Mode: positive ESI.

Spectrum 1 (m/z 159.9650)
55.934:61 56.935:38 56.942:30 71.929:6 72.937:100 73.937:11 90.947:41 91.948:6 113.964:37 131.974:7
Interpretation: Likely inorganic or metal-containing ion. Confidence 0.80. It comes off at 18.7 min.

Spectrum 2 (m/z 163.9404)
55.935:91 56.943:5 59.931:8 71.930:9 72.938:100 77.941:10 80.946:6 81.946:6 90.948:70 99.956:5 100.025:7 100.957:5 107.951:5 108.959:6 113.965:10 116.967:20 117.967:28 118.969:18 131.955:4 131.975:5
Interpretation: Likely inorganic or metal-containing ion. Confidence 0.80. It comes off at 18.8 min.

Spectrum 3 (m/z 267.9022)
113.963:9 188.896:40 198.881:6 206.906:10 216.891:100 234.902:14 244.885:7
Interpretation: Likely inorganic or metal-containing ion. Confidence 0.80. It comes off at 18.8 min.

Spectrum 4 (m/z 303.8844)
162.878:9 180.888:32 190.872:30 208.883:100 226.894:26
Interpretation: Likely inorganic or metal-containing ion. Confidence 0.80. It comes off at 18.7 min.

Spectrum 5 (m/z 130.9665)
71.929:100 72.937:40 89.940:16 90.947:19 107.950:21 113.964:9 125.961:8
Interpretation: Likely inorganic or metal-containing ion. Confidence 0.80. It comes off at 18.7 min.

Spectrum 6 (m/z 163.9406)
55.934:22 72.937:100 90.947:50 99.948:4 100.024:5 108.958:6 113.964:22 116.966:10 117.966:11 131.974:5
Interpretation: Likely inorganic or metal-containing ion. Confidence 0.80. It comes off at 18.7 min.

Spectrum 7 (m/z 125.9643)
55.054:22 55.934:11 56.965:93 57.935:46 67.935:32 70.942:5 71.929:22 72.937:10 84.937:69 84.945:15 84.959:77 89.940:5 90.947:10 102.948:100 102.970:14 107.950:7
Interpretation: Likely inorganic or metal-containing ion. Confidence 0.80. It comes off at 18.8 min.

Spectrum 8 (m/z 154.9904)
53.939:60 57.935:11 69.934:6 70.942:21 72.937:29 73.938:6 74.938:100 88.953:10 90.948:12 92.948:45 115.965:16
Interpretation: Likely inorganic or metal-containing ion. Confidence 0.80. It comes off at 18.7 min.

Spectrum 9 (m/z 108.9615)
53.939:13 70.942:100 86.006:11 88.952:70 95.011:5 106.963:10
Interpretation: Likely inorganic or metal-containing ion. Confidence 0.80. It comes off at 18.8 min.

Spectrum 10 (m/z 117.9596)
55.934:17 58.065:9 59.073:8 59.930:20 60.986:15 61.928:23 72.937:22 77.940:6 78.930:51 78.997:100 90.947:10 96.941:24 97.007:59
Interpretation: Likely inorganic or metal-containing ion. Confidence 0.65. It comes off at 18.8 min.

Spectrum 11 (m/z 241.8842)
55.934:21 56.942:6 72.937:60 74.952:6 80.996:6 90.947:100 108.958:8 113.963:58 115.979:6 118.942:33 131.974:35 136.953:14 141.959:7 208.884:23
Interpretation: Likely inorganic or metal-containing ion. Confidence 0.80. It comes off at 18.8 min.

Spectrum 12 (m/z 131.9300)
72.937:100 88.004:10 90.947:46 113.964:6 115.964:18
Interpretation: Likely inorganic or metal-containing ion. Confidence 0.80. It comes off at 18.7 min.

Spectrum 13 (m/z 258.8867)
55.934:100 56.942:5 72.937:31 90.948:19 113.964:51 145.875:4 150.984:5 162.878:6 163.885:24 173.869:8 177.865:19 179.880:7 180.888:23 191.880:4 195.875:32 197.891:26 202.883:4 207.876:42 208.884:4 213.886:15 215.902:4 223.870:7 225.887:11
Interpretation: Likely iron adduct ion: FeC5HNO6S+. Confidence 0.90. It comes off at 18.6 min.

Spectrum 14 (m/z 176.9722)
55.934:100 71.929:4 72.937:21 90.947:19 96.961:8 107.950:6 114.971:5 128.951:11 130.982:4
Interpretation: Likely inorganic or metal-containing ion. Confidence 0.80. It comes off at 18.7 min.

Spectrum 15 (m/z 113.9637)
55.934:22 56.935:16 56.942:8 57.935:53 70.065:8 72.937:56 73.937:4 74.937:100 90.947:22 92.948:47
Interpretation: Likely inorganic or metal-containing ion. Confidence 0.80. It comes off at 18.7 min.

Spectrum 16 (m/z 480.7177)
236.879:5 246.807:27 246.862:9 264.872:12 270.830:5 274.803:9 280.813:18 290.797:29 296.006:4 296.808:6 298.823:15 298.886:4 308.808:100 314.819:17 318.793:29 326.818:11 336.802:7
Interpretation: Likely inorganic or metal-containing ion. Confidence 0.80. It comes off at 18.6 min.

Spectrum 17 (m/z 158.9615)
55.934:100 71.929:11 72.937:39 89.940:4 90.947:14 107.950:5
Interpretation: Likely inorganic or metal-containing ion. Confidence 0.80. It comes off at 18.7 min.

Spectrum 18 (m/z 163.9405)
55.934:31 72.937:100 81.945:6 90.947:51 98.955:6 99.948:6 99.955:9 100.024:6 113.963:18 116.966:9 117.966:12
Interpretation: Likely inorganic or metal-containing ion. Confidence 0.80. It comes off at 18.7 min.

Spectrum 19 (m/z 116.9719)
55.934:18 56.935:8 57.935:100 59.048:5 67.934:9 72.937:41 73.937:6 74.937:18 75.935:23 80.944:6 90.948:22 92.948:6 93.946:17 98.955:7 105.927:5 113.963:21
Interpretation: Likely inorganic or metal-containing ion. Confidence 0.80. It comes off at 18.8 min.

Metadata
Species: Piper
Instrument: Orbitrap ID-X
Preparation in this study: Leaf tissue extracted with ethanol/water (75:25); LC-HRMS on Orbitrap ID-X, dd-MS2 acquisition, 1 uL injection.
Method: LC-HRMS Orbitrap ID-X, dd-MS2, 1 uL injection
Extract: ethanol/water 75:25
Material: leaf
Study: Piper Plants LC-HRMS Screening
